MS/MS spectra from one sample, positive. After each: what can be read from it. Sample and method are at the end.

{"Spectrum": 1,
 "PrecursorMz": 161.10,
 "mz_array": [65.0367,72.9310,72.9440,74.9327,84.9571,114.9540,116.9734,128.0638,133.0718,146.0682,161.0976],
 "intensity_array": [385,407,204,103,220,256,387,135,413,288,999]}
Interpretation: Likely inorganic or metal-containing ion. A better scan would help confirm this. RT = 7.1 min

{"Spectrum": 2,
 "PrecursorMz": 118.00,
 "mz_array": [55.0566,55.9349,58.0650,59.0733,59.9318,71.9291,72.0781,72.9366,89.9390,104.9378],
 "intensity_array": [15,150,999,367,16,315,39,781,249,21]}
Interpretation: Likely inorganic or metal-containing ion. RT = 7.1 min

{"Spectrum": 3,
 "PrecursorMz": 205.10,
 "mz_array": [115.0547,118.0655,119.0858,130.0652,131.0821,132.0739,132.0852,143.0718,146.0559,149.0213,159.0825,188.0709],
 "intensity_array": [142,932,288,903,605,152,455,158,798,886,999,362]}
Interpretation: Likely inorganic or metal-containing ion. A better scan would help confirm this. RT = 7.1 min

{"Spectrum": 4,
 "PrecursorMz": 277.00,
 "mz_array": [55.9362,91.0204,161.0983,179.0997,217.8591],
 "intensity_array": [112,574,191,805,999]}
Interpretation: Likely inorganic or metal-containing ion. A better scan would help confirm this. RT = 7.2 min

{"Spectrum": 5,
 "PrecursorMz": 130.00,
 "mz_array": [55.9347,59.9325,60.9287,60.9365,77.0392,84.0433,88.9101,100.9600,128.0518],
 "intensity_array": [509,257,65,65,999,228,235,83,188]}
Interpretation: Likely inorganic or metal-containing ion. A better scan would help confirm this. RT = 7.2 min

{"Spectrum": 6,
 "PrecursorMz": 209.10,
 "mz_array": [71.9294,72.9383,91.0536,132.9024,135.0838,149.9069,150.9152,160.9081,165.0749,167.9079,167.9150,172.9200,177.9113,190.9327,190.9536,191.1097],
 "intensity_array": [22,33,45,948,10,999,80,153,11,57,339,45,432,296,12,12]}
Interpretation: Likely inorganic or metal-containing ion. RT = 7.2 min

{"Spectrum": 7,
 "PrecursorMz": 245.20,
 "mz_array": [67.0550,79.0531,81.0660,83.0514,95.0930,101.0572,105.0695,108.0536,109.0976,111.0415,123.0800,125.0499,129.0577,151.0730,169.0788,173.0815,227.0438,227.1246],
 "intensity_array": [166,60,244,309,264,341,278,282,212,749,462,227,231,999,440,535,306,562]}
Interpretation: Likely inorganic or metal-containing ion. A better scan would help confirm this. RT = 7.2 min

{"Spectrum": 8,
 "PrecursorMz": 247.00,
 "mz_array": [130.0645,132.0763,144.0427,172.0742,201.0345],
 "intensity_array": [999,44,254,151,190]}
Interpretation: Likely inorganic or metal-containing ion. A better scan would help confirm this. RT = 7.2 min

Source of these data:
Organism: Mus musculus
Acquired on: ABI Sciex 5600 TripleTOF
Study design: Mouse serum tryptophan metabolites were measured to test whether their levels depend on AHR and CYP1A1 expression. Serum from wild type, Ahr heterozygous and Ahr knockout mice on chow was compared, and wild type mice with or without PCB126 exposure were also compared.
Treatment: none (chow diet)
Material: serum
Genotype: wild type
Run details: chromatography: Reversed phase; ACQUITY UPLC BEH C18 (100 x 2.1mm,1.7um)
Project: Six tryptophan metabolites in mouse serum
